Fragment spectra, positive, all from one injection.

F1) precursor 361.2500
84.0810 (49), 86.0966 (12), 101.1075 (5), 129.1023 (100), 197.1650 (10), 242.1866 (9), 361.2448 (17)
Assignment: Low-mass fragments fit 129.1023 C6H13N2O+, 101.1075 C5H13N2+, 86.0966 C5H12N+, 84.0810 C5H10N+. Commonly read as 84.0810 (lysine or pipecolate immonium), though other structures fit. Candidate ion formulas, none certain: C21H33N2O3+ (score 0.22, explains 68%). tR 108 s.

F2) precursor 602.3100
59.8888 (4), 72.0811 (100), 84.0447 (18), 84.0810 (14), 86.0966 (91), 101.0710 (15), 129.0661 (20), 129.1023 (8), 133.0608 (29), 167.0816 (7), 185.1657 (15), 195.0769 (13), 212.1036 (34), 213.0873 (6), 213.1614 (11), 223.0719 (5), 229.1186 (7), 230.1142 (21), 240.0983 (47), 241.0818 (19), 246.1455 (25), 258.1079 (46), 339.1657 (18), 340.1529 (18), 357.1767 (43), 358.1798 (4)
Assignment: Low-mass fragments fit 167.0816 C8H11N2O2+, 129.1023 C6H13N2O+, 129.0661 C5H9N2O2+, 101.0710 C4H9N2O+, 86.0966 C5H12N+, 84.0810 C5H10N+, 84.0447 C4H6NO+, 72.0811 C4H10N+. Commonly read as 86.0966 (leucine or isoleucine immonium), 84.0447 (glutamate or glutamine fragment), though other structures fit. tR 108 s.

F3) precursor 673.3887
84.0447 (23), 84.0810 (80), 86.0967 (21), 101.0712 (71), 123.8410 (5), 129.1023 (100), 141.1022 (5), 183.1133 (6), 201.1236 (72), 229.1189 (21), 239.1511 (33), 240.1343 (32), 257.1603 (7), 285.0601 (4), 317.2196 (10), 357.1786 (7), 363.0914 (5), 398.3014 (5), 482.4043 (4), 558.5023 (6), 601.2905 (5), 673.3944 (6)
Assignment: Ion formula probably C32H54N6NaO8+. Another ion of the same compound would help confirm this. Estimated probability 0.58. tR 108 s.
Annotated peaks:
- 84.0447 C4H6NO+
- 84.0810 C5H10N+
- 86.0967 C5H12N+
- 101.0712 C4H9N2O+
- 129.1023 C6H13N2O+
- 141.1022 C7H13N2O+
- 183.1133 C9H15N2O2+
- 201.1236 C9H17N2O3+
- 240.1343 C11H18N3O3+
- 257.1603 C11H21N4O3+
- 398.3014 C21H40N3O4+
- 673.3944 precursor

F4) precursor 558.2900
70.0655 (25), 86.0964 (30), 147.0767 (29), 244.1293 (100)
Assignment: Low-mass fragments fit 147.0767 C5H11N2O3+, 86.0964 C5H12N+, 70.0655 C4H8N+. Commonly read as 86.0964 (leucine or isoleucine immonium), 70.0655 (proline immonium), though other structures fit. tR 109 s.

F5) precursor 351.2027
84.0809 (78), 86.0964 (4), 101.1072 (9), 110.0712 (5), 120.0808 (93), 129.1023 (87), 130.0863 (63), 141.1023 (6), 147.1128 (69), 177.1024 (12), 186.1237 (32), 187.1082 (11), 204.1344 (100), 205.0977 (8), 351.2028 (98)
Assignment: Tentatively phenylalanylglycyllysine, NCCCCC(NC(=O)CNC(=O)C(N)Cc1ccccc1)C(=O)O or a related isomer (C17H26N4O4, [M+H]+). Estimated probability 0.53. tR 114 s.
Annotated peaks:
- 84.0809 C5H10N+
- 86.0964 C5H12N+
- 101.1072 C5H13N2+
- 110.0712 C5H8N3+
- 120.0808 C8H10N+
- 129.1023 C6H13N2O+
- 130.0863 C6H12NO2+
- 141.1023 C7H13N2O+
- 147.1128 C6H15N2O2+
- 177.1024 C10H13N2O+ (loss of C7H14N2O3)
- 186.1237 C8H16N3O2+ (loss of C9H11NO2)
- 187.1082 C8H15N2O3+ (loss of C9H12N2O)
- 204.1344 C8H18N3O3+ (loss of C9H9NO)
- 205.0977 C11H13N2O2+ (loss of C6H14N2O2)
- 351.2028 precursor
Chance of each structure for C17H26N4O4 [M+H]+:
- 53% phenylalanylglycyllysine, NCCCCC(NC(=O)CNC(=O)C(N)Cc1ccccc1)C(=O)O
- 47% other

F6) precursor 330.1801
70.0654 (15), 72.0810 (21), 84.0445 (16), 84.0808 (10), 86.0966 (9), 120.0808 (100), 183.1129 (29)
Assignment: Low-mass fragments fit 120.0808 C8H10N+, 86.0966 C5H12N+, 84.0808 C5H10N+, 84.0445 C4H6NO+, 72.0810 C4H10N+, 70.0654 C4H8N+. Commonly read as 120.0808 (phenylalanine immonium), 84.0445 (glutamate or glutamine fragment), 70.0654 (proline immonium), though other structures fit. tR 114 s.

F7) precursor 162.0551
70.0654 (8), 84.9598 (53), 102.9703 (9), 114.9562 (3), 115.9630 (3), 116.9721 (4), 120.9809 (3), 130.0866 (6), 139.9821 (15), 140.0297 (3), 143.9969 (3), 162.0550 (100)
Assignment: Likely metal adduct ion. Estimated probability 0.53. tR 115 s.

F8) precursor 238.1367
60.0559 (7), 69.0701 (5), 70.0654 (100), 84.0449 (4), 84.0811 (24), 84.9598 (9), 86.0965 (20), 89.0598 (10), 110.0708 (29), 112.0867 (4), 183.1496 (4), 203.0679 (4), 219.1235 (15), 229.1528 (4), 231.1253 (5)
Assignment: Low-mass fragments fit 110.0708 C5H8N3+, 86.0965 C5H12N+, 84.0811 C5H10N+, 70.0654 C4H8N+. Commonly read as 110.0708 (histidine immonium), 86.0965 (leucine or isoleucine immonium), 84.0811 (lysine or pipecolate immonium), though other structures fit. tR 116 s.

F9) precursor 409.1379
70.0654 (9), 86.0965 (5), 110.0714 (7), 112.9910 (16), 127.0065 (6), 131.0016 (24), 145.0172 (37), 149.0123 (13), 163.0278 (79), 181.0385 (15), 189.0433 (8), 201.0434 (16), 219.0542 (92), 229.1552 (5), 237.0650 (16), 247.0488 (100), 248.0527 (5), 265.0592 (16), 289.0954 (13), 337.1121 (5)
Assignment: Low-mass fragments fit 110.0714 C5H8N3+, 70.0654 C4H8N+. tR 119 s.

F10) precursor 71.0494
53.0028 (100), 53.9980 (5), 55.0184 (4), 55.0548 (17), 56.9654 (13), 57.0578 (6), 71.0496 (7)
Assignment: The ion is C4H7O+. Possibly formed in the source. Some main peaks are unassigned, so the spectrum may be mixed. tR 120 s.

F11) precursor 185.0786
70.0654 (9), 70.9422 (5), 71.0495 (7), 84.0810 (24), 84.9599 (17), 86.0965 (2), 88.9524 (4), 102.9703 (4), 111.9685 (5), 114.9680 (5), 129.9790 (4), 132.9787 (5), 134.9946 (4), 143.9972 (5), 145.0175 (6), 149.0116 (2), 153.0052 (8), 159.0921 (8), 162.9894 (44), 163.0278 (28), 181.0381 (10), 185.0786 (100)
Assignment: Low-mass fragments fit 71.0495 C4H7O+. tR 120 s.

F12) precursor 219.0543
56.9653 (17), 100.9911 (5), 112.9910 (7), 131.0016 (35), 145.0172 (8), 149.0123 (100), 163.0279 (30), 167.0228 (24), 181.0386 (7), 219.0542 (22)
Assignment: Reads as calcium adduct ion (CaC7H15O5+). Estimated probability 0.93. tR 121 s.

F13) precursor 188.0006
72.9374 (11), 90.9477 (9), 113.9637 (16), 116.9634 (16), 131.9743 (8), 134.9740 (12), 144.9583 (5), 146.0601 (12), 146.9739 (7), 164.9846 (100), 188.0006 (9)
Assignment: Likely inorganic or metal-containing ion. Estimated probability 0.80. tR 121 s.

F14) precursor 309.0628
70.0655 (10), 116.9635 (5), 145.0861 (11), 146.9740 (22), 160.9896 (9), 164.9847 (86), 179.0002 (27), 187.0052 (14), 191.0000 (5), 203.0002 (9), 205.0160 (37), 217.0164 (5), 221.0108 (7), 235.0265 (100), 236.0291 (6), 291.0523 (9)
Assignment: Low-mass fragments fit 145.0861 C7H13O3+, 70.0655 C4H8N+. Candidate ion formulas, none certain: C13H14N2O5P+ (score 0.31, explains 91%); C10H14N4NaO4S+ (score 0.11, explains 97%). tR 122 s.

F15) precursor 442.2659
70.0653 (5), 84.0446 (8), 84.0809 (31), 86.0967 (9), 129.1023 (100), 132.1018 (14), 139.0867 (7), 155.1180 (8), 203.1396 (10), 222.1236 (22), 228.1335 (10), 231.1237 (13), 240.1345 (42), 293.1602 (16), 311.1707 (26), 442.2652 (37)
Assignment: Ion C20H36N5O6+, likely [M+H]+ of C20H35N5O6; structure open. Estimated probability 0.83. tR 122 s.
Annotated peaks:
- 70.0653 C4H8N+
- 84.0446 C4H6NO+
- 84.0809 C5H10N+
- 86.0967 C5H12N+
- 129.1023 C6H13N2O+
- 132.1018 C6H14NO2+
- 139.0867 C7H11N2O+
- 155.1180 C8H15N2O+
- 203.1396 C9H19N2O3+
- 222.1236 C11H16N3O2+
- 228.1335 C10H18N3O3+
- 240.1345 C11H18N3O3+
- 293.1602 C14H21N4O3+ (loss of C6H15NO3)
- 311.1707 C14H23N4O4+ (loss of C6H13NO2)
- 442.2652 precursor

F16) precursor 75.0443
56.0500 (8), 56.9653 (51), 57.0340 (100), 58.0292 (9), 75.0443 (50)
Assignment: Ion C3H7O2+, likely [M+H]+ of C3H6O2; structure open. Estimated probability 0.97. tR 122 s.
Annotated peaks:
- 57.0340 C3H5O+ (loss of H2O)
- 75.0443 precursor
Chance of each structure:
- 30% propionate, CCC(=O)O as [M+H]+
- 13% Reuterin, O=CCCO as [M+H]+
- 11% Hydroxyacetone, CC(=O)CO as [M+H]+
- 5% Glycerol, OCC(O)CO as [M+H-H2O]+
- 41% other

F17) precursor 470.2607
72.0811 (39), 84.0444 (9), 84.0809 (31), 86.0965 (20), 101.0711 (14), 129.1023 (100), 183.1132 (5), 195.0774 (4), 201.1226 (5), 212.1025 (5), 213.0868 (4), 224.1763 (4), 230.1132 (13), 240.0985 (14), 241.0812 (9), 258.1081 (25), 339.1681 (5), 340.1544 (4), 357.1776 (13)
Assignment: Low-mass fragments fit 129.1023 C6H13N2O+, 101.0711 C4H9N2O+, 86.0965 C5H12N+, 84.0809 C5H10N+, 84.0444 C4H6NO+, 72.0811 C4H10N+. Commonly read as 86.0965 (leucine or isoleucine immonium), 84.0809 (lysine or pipecolate immonium), though other structures fit. Candidate ion formulas, none certain: C21H36N5O7+ (score 0.12, explains 97%). tR 122 s.

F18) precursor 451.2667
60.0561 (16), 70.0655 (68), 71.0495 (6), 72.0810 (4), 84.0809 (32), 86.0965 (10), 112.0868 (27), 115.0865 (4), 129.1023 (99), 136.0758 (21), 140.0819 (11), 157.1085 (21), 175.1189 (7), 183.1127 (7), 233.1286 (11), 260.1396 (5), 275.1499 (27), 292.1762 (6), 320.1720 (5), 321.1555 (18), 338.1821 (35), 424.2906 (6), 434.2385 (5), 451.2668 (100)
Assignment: Ion C21H35N6O5+, likely [M+H]+ of C21H34N6O5; structure open. This scan alone may not settle the call. Estimated probability 0.73. tR 124 s.
Annotated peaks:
- 70.0655 C4H8N+
- 71.0495 C4H7O+
- 72.0810 C4H10N+
- 84.0809 C5H10N+
- 86.0965 C5H12N+
- 112.0868 C5H10N3+
- 115.0865 C5H11N2O+
- 129.1023 C6H13N2O+
- 136.0758 C8H10NO+
- 140.0819 C6H10N3O+
- 157.1085 C6H13N4O+
- 175.1189 C6H15N4O2+
- 183.1127 C9H15N2O2+
- 233.1286 C13H17N2O2+
- 260.1396 C14H18N3O2+ (loss of C7H17N3O3)
- 275.1499 C14H19N4O2+ (loss of C7H16N2O3)
- 292.1762 C14H22N5O2+ (loss of C7H13NO3)
- 320.1720 C15H22N5O3+ (loss of C6H13NO2)
- 321.1555 C15H21N4O4+ (loss of C6H14N2O)
- 338.1821 C15H24N5O4+ (loss of C6H11NO)
- 434.2385 C21H32N5O5+ (loss of NH3)
- 451.2668 precursor

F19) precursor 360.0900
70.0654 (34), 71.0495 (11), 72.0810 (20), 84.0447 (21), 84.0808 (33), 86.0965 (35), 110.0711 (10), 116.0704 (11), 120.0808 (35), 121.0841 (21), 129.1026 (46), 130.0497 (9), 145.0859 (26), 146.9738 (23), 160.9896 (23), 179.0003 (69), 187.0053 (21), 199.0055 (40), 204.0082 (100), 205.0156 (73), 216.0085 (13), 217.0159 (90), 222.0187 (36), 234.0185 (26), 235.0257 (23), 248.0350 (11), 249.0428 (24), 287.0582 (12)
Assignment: Low-mass fragments fit 145.0859 C7H13O3+, 130.0497 C5H8NO3+, 129.1026 C6H13N2O+, 120.0808 C8H10N+, 116.0704 C5H10NO2+, 110.0711 C5H8N3+, 86.0965 C5H12N+, 84.0808 C5H10N+, 84.0447 C4H6NO+, 72.0810 C4H10N+, 71.0495 C4H7O+, 70.0654 C4H8N+. Commonly read as 120.0808 (phenylalanine immonium), 86.0965 (leucine or isoleucine immonium), 84.0808 (lysine or pipecolate immonium), though other structures fit. tR 124 s.

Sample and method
Sample origin: Escherichia coli
Mass spectrometer: Q Exactive
Preparation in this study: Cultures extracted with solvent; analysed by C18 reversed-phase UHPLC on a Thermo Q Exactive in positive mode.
Method: C18 RP-UHPLC positive, Q Exactive
Project: cheese cultures - Jan 2018
Keywords: cheese, bacteria, fungi, untargeted
MassIVE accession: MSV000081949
